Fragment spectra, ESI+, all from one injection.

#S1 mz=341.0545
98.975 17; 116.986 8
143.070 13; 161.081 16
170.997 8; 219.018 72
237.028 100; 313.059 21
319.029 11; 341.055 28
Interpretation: Precursor loses CO to 313.059. By mass alone: 143.070 C7H11O3+. Formula candidates: C11H19O8P2+ 0.28. Elutes at 1.1 min.

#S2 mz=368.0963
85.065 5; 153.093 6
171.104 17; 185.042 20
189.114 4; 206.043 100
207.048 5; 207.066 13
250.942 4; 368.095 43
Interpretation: Precursor loses C6H10O5 to 206.043. By mass alone: 85.065 C5H9O+. Elutes at 1.0 min.

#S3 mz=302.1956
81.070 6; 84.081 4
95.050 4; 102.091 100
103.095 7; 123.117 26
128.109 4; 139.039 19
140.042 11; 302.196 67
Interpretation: Tentatively CC1(C)CC(OC(=O)CCC(=O)O)CC(C)(C)N1CCO (C15H27NO5, [M+H]+). Estimated probability 0.63. Elutes at 0.8 min.
Ranked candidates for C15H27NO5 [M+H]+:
- CC1(C)CC(OC(=O)CCC(=O)O)CC(C)(C)N1CCO, p=0.63
- CC1(C)CC(O)CC(C)(C)N1CCOC(=O)CCC(=O)O, p=0.05
- CCON1C(C)(C)CC(OC(=O)CCC(=O)O)CC1(C)C, p=0.04
- CC(O)N1C(C)(C)CC(OC(=O)CCC(=O)O)CC1(C)C, p=0.03
- something else, p=0.25

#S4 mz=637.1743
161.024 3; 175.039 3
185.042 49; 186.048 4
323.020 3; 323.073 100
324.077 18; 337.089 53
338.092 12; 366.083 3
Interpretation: Assigned ions: 337.089 C14H18NaO8+, 323.073 C13H16NaO8+, 185.042 C6H10NaO5+. Ion C27H34NaO16+, likely [M+Na]+ of C27H34O16; structure open. Estimated probability 0.83. Elutes at 0.8 min.

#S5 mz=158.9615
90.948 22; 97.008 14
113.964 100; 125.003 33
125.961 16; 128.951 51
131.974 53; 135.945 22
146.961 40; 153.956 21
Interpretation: Likely inorganic or metal-containing ion. Estimated probability 0.80. Elutes at 0.8 min.

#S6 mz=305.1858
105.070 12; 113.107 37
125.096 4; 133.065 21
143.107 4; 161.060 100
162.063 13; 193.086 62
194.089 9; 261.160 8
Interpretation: Formula candidates: C17H25N2O3+ 0.88. The first would be C17H24N2O3 as [M+H]+. Assuming C17H25N2O3+: main product ions: 193.086 C11H13O3+, 161.060 C10H9O2+. Elutes at 0.9 min.

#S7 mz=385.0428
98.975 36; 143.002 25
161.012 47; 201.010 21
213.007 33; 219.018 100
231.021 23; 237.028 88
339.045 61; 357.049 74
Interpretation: Likely metal adduct ion. Estimated probability 0.56. Elutes at 0.8 min.

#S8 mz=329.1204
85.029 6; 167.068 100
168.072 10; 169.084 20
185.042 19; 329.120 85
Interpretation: Precursor loses C6H10O5 to 167.068. Fragment formulas: 185.042 C6H10NaO5+, 169.084 C7H14NaO3+, 167.068 C7H12NaO3+, 85.029 C4H5O2+. Ion C13H22NaO8+, likely [M+Na]+ of C13H22O8; structure open. Estimated probability 0.72. Elutes at 1.2 min.

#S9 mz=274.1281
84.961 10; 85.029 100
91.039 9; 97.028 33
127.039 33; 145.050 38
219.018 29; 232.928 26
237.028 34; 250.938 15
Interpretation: Assigned ions: 145.050 C6H9O4+, 85.029 C4H5O2+. Tentatively phenylglucoside, OCC1OC(Oc2ccccc2)C(O)C(O)C1O or a related isomer (C12H16O6, [M+NH4]+). Estimated probability 0.65. Elutes at 1.1 min.
Ranked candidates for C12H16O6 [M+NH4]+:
- phenylglucoside, OCC1OC(Oc2ccccc2)C(O)C(O)C1O, p=0.65
- something else, p=0.35

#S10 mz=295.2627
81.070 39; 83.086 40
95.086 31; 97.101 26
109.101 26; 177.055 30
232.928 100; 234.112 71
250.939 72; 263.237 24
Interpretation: Precursor loses CH4O to 263.237. Ion formula C19H35O2+; adduct and structure open. This scan alone may not settle the call. Some main peaks are unassigned, so the spectrum may be mixed. Elutes at 0.9 min.

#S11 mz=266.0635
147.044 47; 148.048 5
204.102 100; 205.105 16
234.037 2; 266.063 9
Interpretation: Ion formula probably C10H13NNaO6+. Another ion of the same compound would help confirm this. Some main peaks are unassigned, so the spectrum may be mixed. Elutes at 1.0 min.

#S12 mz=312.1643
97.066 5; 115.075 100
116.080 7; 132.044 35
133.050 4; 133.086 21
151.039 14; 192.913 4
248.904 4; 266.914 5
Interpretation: By mass alone: 133.086 C6H13O3+, 115.075 C6H11O2+. Often a marker: 133.086 (polyethylene glycol unit); isomers are possible. Elutes at 1.0 min.

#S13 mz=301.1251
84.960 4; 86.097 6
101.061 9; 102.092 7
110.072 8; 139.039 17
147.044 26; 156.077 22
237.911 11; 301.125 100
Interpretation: By mass alone: 156.077 C6H10N3O2+, 86.097 C5H12N+. Often a marker: 86.097 (leucine or isoleucine immonium); isomers are possible. Elutes at 0.9 min.

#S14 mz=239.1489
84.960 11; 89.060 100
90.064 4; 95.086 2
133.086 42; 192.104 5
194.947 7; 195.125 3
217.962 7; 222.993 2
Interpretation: Main product ions: 133.086 C6H13O3+, 89.060 C4H9O2+. Likely pentaethylene glycol, OCCOCCOCCOCCOCCO (C10H22O6, [M+H]+). Likely class: Organooxygen compounds. Estimated probability 0.83. Elutes at 0.9 min.
Ranked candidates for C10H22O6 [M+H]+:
- pentaethylene glycol, OCCOCCOCCOCCOCCO, p=0.83
- something else, p=0.17

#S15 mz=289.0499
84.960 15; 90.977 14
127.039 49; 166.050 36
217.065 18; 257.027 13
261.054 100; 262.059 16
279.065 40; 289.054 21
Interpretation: Likely iron adduct ion: FeC12H18O3Na+. This scan alone may not settle the call. Estimated probability 0.82. Elutes at 1.1 min.

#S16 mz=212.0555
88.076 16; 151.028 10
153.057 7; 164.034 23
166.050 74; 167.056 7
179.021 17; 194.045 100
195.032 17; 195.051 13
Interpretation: Precursor loses H2O to 194.045, CH2O2 to 166.050. Ion C9H10NO5+, likely [M+H]+ of C9H9NO5; structure open. This scan alone may not settle the call. Estimated probability 0.92. Elutes at 1.1 min.
Ranked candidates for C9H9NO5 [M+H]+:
- DIMBOA, COc1ccc2c(c1)OC(O)C(=O)N2O, p=0.28
- something else, p=0.72

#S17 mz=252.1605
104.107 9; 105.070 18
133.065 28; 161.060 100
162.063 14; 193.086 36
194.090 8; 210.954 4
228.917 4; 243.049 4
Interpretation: Precursor loses C3H9N to 193.086. Peaks explained: 193.086 C11H13O3+, 133.065 C9H9O+. Ion formula probably C14H22NO3+. Some main peaks are unassigned, so the spectrum may be mixed. Elutes at 1.2 min.

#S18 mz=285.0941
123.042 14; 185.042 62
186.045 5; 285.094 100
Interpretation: Precursor loses C6H10O5 to 123.042. Fragments: 185.042 C6H10NaO5+, 123.042 C5H8NaO2+. Ion formula probably C11H18NaO7+. Estimated probability 0.60. Elutes at 1.2 min.
Ranked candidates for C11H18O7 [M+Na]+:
- CC(C)=CC(=O)OC1OC(CO)C(O)C(O)C1O, p=0.12
- CC=C(C)C(=O)OC1OC(CO)C(O)C(O)C1O (in silico), p=0.05
- something else, p=0.83

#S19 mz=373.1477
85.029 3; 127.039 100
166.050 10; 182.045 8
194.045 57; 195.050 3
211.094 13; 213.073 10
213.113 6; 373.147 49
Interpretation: Precursor loses C6H10O5 to 211.094. By mass alone: 127.039 C6H7O3+. Elutes at 1.0 min.

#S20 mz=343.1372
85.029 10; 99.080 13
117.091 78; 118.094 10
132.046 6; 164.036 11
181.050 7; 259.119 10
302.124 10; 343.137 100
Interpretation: Ion formula probably C14H24NaO8+. The call may need more than this one scan. Estimated probability 0.72. Elutes at 1.0 min.

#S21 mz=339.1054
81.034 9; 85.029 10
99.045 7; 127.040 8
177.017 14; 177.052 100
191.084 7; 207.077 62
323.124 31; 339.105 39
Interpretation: Precursor loses C6H10O5 to 177.052. Ion formula probably C14H20NaO8+. Another ion of the same compound would help confirm this. Estimated probability 0.87. Elutes at 1.0 min.

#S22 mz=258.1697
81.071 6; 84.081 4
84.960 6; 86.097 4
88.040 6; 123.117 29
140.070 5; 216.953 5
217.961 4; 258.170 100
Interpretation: Ion formula C13H24NO4+; adduct and structure open. This scan alone may not settle the call. Estimated probability 0.97. Elutes at 1.0 min.

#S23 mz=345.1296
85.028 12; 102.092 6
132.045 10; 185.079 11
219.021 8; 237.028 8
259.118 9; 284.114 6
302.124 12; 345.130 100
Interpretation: Precursor loses HNCO to 302.124. Ion formula probably C14H21N2O8+. Another ion of the same compound would help confirm this. Estimated probability 0.56. Elutes at 1.1 min.

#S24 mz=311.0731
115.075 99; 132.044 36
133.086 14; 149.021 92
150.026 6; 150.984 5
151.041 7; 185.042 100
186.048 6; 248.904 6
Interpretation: Precursor loses C6H10O5 to 149.021. Fragment formulas: 185.042 C6H10NaO5+, 115.075 C6H11O2+. Ion C12H16NaO8+, likely [M+Na]+ of C12H16O8; structure open. Estimated probability 0.83. Elutes at 1.1 min.

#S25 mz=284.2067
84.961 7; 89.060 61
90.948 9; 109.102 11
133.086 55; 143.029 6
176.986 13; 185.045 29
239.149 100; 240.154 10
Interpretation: Precursor loses C2H7N to 239.149. Ion C12H30NO6+, likely [M+NH4]+ of C12H26O6; structure open. Likely class: Organooxygen compounds. This scan alone may not settle the call. Estimated probability 0.86. Elutes at 0.9 min.
Ranked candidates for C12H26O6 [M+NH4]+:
- 3,6,9,12,15-Pentaoxaheptadecan-1-ol, CCOCCOCCOCCOCCOCCO, p=0.49
- something else, p=0.51

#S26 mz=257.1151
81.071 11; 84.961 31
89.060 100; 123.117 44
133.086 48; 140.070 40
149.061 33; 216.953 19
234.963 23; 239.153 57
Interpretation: By mass alone: 133.086 C6H13O3+, 123.117 C9H15+, 89.060 C4H9O2+. Often a marker: 133.086 (polyethylene glycol unit), 89.060 (polyethylene glycol unit); isomers are possible. Elutes at 0.9 min.

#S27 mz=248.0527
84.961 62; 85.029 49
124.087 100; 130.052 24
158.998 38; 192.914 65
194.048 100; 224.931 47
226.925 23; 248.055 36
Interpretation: Likely iron adduct ion: FeC9H20O2S+. This scan alone may not settle the call. Estimated probability 0.70. Elutes at 1.1 min.

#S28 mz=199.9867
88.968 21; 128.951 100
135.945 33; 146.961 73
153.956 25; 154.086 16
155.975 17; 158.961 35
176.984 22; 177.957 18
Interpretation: Likely inorganic or metal-containing ion. Estimated probability 0.80. Elutes at 0.9 min.

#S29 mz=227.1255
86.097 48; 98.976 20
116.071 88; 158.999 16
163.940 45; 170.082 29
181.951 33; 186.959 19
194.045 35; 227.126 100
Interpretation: By mass alone: 170.082 C8H12NO3+, 86.097 C5H12N+. Often a marker: 86.097 (leucine or isoleucine immonium); isomers are possible. Elutes at 1.0 min.

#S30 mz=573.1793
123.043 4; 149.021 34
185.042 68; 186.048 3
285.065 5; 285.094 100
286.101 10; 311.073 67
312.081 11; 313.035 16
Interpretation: Fragment formulas: 313.035 C16H9O7+, 311.073 C12H16NaO8+, 285.094 C11H18NaO7+, 185.042 C6H10NaO5+, 149.021 C6H6NaO3+. Ion C23H34NaO15+, likely [M+Na]+ of C23H34O15; structure open. Estimated probability 0.78. Elutes at 1.2 min.

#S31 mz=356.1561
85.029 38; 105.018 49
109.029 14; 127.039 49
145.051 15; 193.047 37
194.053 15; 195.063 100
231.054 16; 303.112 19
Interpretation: Ion formula C13H26NO10+; adduct and structure open. This scan alone may not settle the call. Elutes at 1.0 min.

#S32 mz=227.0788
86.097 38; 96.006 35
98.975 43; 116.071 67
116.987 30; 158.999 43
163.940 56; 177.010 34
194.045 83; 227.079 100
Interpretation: Ion formula C11H12N2NaO2+; adduct and structure open. Another ion of the same compound would help confirm this. Elutes at 1.0 min.

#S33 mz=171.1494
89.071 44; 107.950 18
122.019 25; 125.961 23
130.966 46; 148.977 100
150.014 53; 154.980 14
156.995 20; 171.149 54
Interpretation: Ion formula probably C9H19N2O+. This scan alone may not settle the call. Some main peaks are unassigned, so the spectrum may be mixed. Elutes at 0.9 min.

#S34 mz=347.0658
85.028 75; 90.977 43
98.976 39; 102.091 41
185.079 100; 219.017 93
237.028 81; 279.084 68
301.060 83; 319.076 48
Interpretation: Likely metal adduct ion. Estimated probability 0.52. Elutes at 1.2 min.

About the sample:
Organism or sample type: Zea mays with Bacillus subtilis
Mass spectrometer: Q-Exactive
Preparation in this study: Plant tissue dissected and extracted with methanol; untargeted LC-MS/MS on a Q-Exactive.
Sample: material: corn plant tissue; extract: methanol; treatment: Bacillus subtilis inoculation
Project: Corn-Bacillus Interaction V
Keywords: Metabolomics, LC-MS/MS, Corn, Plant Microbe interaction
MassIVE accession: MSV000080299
